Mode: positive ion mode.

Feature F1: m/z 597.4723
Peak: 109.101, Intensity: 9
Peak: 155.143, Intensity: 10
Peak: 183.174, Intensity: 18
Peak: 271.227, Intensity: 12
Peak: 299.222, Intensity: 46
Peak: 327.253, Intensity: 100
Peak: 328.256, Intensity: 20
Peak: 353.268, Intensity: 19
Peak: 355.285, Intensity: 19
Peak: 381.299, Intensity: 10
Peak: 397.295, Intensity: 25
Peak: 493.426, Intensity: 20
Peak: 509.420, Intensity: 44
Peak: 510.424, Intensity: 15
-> Tentative composition C35H65O7+. Estimated probability 0.54. RT 644 s.
Fragment ions: 109.101 C8H13+; 155.143 C10H19O+; 183.174 C12H23O+; 271.227 C16H31O3+; 299.222 C17H31O4+; 327.253 C19H35O4+; 353.268 C21H37O4+; 381.299 C23H41O4+; 397.295 C23H41O5+; 493.426 C31H57O4+; 509.420 C31H57O5+ (C4H8O2 lost)

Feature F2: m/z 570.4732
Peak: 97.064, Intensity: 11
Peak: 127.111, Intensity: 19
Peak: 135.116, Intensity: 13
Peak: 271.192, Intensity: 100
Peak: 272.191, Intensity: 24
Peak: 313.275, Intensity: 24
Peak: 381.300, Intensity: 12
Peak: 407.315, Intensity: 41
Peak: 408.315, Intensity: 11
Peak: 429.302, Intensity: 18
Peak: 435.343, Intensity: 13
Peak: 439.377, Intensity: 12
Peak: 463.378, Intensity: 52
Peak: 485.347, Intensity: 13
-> Tentative composition C33H64NO6+. RT 655 s.

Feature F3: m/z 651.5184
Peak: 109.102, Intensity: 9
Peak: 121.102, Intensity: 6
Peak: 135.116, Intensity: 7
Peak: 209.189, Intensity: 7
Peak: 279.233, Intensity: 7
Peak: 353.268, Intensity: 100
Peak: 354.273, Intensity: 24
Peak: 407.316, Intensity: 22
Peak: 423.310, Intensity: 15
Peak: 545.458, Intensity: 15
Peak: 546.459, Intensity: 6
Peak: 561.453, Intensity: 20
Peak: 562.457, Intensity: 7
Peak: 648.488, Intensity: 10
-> Tentative composition C39H71O7+. Estimated probability 0.54. RT 652 s.
Fragment ions: 109.102 C8H13+; 121.102 C9H13+; 135.116 C10H15+; 209.189 C14H25O+; 353.268 C21H37O4+; 407.316 C25H43O4+; 423.310 C25H43O5+

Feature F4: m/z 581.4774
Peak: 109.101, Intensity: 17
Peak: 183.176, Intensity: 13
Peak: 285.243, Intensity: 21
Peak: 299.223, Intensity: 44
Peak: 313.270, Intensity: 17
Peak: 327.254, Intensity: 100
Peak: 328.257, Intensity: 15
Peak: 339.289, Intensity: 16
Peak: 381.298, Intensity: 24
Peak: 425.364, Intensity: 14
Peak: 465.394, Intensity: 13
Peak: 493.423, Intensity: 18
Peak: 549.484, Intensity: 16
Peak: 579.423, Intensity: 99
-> Tentative composition C35H65O6+. RT 643 s.

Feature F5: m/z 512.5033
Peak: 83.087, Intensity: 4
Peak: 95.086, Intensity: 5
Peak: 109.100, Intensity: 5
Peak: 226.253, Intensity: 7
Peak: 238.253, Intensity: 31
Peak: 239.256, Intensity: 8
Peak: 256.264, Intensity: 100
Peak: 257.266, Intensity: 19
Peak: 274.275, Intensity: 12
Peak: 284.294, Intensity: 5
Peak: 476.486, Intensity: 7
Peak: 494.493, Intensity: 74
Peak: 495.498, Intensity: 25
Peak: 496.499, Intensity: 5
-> Ion C32H66NO3+, likely [M+H]+ of C32H65NO3; structure open. Class: Sphingolipids. Estimated probability 1.00. RT 660 s.
Fragment ions: 95.086 C7H11+; 226.253 C15H32N+; 238.253 C16H32N+; 256.264 C16H34NO+; 284.294 C18H38NO+; 494.493 C32H64NO2+ (H2O lost)

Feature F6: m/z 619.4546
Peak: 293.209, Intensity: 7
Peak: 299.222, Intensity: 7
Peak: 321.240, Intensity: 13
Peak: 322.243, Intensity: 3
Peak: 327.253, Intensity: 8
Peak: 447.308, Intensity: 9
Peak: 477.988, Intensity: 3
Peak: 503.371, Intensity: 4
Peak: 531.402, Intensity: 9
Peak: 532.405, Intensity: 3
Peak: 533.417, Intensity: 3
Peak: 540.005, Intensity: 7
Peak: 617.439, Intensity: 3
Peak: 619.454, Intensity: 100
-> Ion C35H64NaO7+, likely [M+Na]+ of C35H64O7; structure open. Estimated probability 0.84. RT 642 s.
Fragment ions: 293.209 C16H30NaO3+; 299.222 C17H31O4+; 321.240 C18H34NaO3+; 327.253 C19H35O4+; 447.308 C25H44NaO5+; 503.371 C29H52NaO5+; 533.417 C31H58NaO5+ (C4H6O2 lost); 619.454 precursor

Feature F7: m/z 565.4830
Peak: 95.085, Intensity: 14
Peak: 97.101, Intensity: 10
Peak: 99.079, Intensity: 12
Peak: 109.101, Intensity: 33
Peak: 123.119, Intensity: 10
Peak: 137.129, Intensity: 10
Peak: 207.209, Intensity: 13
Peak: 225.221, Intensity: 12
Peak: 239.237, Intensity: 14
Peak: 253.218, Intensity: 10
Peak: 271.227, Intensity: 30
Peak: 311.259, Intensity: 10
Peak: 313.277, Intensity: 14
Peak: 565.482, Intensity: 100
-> Composition C35H65O5+; not identified further. RT 651 s.

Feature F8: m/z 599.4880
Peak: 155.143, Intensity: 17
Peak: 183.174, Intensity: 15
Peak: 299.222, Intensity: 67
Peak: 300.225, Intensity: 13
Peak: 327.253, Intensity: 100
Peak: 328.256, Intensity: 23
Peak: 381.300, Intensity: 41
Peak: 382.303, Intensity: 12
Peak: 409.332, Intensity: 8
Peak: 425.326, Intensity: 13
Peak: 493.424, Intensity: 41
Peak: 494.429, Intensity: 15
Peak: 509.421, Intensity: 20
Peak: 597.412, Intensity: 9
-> Tentative composition C35H67O7+. Estimated probability 0.54. RT 642 s.
Fragment ions: 155.143 C10H19O+; 183.174 C12H23O+; 299.222 C17H31O4+; 327.253 C19H35O4+; 381.300 C23H41O4+; 425.326 C25H45O5+; 493.424 C31H57O4+; 509.421 C31H57O5+ (C4H10O2 lost)

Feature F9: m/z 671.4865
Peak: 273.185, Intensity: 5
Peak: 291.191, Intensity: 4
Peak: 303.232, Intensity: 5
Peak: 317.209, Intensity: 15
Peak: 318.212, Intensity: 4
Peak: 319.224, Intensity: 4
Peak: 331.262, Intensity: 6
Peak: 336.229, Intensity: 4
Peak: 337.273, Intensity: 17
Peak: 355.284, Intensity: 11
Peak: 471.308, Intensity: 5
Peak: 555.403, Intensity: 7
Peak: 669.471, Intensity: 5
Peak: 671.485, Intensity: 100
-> No confident formula. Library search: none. RT 659 s.

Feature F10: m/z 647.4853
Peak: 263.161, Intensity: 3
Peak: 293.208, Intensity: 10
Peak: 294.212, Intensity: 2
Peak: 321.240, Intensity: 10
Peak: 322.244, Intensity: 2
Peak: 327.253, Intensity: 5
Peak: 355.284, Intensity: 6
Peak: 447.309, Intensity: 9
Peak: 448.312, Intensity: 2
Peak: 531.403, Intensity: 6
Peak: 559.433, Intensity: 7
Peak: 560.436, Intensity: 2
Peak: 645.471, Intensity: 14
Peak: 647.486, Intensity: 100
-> Tentative composition C37H68NaO7+. A better scan would help confirm this. RT 666 s.

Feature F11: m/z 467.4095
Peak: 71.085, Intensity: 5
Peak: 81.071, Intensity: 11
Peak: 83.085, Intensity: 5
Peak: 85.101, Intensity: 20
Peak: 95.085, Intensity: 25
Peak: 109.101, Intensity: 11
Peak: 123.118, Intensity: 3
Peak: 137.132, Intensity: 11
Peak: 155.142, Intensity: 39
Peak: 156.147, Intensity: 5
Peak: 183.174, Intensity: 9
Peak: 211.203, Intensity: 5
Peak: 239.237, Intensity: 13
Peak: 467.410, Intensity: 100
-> Tentative composition C29H55O4+. Class: Glycerolipids. Estimated probability 0.66. RT 655 s.
Fragment ions: 71.085 C5H11+; 81.071 C6H9+; 83.085 C6H11+; 85.101 C6H13+; 95.085 C7H11+; 109.101 C8H13+; 137.132 C10H17+; 155.142 C10H19O+; 183.174 C12H23O+; 239.237 C16H31O+; 467.410 precursor

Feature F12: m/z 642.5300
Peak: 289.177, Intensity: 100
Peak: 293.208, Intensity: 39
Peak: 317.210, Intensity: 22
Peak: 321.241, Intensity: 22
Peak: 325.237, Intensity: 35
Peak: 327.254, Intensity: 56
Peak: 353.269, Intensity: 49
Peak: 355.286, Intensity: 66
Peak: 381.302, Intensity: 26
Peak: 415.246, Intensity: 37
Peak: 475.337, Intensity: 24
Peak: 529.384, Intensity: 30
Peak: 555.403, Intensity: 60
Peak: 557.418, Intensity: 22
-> No confident formula. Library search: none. RT 644 s.

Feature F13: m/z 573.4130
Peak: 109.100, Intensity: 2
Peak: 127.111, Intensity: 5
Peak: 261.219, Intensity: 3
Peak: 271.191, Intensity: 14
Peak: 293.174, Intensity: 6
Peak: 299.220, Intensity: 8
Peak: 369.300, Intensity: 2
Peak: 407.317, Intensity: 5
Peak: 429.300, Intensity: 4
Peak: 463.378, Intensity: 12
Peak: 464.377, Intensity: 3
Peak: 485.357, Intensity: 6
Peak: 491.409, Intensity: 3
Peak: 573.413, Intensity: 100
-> Tentative composition C33H58NaO6+. RT 659 s.
Fragment ions: 109.100 C8H13+; 127.111 C8H15O+; 261.219 C16H30NaO+; 271.191 C15H27O4+; 293.174 C17H25O4+; 369.300 C22H41O4+; 463.378 C29H51O4+; 491.409 C31H55O4+ (C2H3NaO2 lost); 573.413 precursor

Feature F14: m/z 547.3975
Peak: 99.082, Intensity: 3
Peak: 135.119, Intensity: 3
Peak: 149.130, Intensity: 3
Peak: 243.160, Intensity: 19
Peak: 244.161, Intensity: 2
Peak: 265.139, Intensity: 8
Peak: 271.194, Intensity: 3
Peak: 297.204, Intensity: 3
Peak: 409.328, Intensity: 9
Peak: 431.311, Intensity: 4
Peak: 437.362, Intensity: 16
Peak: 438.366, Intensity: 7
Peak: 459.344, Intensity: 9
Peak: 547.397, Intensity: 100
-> Composition C31H56NaO6+; not identified further. Class: Glycerolipids. Estimated probability 0.99. RT 653 s.
Fragment ions: 297.204 C15H30NaO4+; 409.328 C23H46NaO4+; 431.311 C25H44NaO4+; 437.362 C27H49O4+; 459.344 C27H48NaO4+ (C4H8O2 lost); 547.397 precursor

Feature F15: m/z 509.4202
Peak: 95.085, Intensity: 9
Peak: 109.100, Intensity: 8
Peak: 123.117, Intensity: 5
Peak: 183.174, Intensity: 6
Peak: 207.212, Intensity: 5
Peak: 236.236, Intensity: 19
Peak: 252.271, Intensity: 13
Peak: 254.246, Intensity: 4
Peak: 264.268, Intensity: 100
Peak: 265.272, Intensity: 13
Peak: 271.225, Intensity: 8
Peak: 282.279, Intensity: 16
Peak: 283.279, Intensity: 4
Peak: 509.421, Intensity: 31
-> Fragments with one fitting formula: 123.117 C9H15+, 95.085 C7H11+. No confident formula. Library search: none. RT 644 s.

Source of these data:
Source given for the study: food metagenome
MS platform: maXis
Study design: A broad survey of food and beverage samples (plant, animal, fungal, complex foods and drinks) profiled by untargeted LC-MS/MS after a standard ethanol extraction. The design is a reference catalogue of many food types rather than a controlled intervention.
This injection: food category: beverage_nonalcoholic; material: beverage; setting: liquid; extract: ethanol-water (9:1); method: C18 reverse phase UHPLC, ESI positive, Bruker maXis impact HD
Dataset: GFOP - Food - Beverage - Data set 1
